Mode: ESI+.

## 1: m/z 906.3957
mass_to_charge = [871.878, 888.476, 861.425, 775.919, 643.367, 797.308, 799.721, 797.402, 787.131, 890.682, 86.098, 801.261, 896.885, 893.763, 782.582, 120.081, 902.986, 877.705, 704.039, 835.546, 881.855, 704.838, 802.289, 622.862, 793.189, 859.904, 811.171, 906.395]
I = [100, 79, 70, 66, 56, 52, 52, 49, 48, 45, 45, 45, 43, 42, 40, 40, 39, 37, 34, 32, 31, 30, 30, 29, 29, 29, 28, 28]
Not annotated. The spectrum may be mixed. tR 8.9 min. CE 15.

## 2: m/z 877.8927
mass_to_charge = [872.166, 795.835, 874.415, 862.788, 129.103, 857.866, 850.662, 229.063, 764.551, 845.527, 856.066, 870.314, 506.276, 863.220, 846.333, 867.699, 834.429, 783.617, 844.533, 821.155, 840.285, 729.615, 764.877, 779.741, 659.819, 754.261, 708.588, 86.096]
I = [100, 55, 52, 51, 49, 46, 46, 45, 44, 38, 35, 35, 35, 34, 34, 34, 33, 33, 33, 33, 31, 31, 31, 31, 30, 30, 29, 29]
Unknown. The spectrum may be mixed. tR 9.0 min. CE 15.

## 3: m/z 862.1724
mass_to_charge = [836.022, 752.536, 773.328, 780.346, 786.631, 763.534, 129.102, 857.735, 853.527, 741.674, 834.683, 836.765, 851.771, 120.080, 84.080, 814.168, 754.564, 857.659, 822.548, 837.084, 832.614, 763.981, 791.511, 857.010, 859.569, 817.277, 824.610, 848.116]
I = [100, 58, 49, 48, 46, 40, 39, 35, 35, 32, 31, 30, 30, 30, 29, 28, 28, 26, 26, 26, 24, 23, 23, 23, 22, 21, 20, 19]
No annotation. The spectrum may be mixed. tR 8.9 min. CE 15.

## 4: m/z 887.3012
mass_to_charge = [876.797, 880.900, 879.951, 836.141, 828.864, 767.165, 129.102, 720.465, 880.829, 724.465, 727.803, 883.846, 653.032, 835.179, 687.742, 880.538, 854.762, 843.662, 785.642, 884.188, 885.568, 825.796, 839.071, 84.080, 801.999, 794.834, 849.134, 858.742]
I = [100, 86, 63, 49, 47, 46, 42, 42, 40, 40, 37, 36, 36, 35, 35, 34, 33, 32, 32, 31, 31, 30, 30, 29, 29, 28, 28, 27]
Unknown. The spectrum may be mixed. tR 9.1 min. CE 15.

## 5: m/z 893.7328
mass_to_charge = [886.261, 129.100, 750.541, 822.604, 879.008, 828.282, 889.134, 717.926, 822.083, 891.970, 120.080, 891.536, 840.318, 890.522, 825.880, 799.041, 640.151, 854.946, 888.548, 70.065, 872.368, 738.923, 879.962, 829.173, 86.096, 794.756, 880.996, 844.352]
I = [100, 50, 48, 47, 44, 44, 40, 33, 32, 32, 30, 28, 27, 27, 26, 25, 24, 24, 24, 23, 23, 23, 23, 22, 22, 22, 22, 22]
No annotation. The spectrum may be mixed. tR 9.2 min. CE 15.

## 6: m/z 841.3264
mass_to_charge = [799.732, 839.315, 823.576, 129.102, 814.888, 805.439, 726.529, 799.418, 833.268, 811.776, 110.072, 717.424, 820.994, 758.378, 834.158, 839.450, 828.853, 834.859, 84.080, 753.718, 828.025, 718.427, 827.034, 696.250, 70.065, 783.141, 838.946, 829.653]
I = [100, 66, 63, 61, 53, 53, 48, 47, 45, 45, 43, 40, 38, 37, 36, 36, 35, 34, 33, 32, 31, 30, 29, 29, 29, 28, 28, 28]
No annotation. The spectrum may be mixed. tR 8.9 min. CE 15.

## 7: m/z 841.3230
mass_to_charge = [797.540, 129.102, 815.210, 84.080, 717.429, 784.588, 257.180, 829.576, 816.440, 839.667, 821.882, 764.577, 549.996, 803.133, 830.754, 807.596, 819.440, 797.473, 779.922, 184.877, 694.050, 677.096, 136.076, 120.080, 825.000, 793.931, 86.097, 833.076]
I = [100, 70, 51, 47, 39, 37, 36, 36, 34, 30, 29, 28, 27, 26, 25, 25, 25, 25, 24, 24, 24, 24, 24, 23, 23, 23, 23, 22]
Not annotated. The spectrum may be mixed. tR 8.9 min. CE 15.

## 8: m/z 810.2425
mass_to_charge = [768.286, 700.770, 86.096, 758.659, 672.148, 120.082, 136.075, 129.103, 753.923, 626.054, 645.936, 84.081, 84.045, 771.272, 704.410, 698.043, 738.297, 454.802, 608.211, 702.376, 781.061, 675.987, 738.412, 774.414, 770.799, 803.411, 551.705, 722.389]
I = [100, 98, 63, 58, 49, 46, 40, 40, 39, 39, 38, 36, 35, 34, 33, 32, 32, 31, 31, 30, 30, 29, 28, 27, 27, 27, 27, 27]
No annotation. The spectrum may be mixed. tR 9.1 min. CE 15.

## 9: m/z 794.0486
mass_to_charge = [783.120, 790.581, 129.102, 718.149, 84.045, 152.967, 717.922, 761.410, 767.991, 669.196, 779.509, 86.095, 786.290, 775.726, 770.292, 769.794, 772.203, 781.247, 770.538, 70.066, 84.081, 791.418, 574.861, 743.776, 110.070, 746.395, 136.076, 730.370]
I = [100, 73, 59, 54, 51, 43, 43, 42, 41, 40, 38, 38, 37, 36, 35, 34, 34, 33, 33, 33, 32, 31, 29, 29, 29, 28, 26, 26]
No confident match or formula. The spectrum may be mixed. tR 9.4 min. CE 15.

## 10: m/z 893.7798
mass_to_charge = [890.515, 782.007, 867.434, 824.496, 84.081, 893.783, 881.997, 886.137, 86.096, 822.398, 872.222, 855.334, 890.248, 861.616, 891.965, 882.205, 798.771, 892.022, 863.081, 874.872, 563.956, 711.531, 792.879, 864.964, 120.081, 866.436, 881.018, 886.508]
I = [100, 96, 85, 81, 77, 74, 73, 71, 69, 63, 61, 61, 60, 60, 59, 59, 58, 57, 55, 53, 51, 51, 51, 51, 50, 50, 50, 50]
Likely multiply charged ion. This ion alone may not settle the call. Estimated probability 0.90. The spectrum may be mixed. tR 9.4 min. CE 15.

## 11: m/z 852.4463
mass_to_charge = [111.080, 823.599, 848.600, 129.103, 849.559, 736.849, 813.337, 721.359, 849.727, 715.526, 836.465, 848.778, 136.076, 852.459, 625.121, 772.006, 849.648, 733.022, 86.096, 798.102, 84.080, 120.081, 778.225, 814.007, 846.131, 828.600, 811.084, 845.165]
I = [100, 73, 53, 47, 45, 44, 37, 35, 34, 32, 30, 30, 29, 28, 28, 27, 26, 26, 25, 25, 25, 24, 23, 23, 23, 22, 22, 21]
Unassigned. The spectrum may be mixed. tR 9.4 min. CE 15.

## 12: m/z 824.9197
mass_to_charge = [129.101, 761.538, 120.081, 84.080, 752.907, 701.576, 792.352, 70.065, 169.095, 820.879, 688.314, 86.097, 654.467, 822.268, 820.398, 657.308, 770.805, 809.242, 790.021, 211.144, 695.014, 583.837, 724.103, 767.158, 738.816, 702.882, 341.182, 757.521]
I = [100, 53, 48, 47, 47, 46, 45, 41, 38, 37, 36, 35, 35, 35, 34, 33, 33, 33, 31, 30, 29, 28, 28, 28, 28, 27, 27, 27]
Unassigned. The spectrum may be mixed. tR 9.3 min. CE 15.

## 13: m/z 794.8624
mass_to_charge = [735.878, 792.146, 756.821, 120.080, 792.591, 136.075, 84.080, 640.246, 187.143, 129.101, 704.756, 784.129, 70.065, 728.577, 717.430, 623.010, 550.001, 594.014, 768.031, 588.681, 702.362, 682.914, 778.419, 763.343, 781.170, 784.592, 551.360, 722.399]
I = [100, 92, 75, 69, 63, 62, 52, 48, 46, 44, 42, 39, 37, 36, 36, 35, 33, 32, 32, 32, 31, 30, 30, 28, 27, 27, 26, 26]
No annotation. The spectrum may be mixed. tR 9.3 min. CE 15.

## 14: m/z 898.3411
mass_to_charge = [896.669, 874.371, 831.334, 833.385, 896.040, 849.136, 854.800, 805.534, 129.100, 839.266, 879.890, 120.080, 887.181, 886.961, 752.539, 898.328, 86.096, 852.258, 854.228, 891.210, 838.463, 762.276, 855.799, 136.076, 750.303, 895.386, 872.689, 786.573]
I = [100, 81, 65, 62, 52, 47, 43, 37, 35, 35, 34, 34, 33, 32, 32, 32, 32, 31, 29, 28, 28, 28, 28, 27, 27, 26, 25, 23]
Losses from the precursor: C3H9N to 839.266. The spectrum may be mixed. tR 8.9 min. CE 15.

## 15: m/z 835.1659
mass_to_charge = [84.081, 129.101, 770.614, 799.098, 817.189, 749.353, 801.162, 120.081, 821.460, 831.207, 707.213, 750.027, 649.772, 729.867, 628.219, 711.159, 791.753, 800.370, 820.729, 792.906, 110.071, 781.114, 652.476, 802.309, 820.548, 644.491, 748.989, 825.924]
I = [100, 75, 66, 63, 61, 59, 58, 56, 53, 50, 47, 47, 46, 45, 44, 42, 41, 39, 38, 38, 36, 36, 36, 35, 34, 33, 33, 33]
No annotation. The spectrum may be mixed. tR 9.0 min. CE 15.

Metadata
Instrument: Waters SYNAPT G2-S
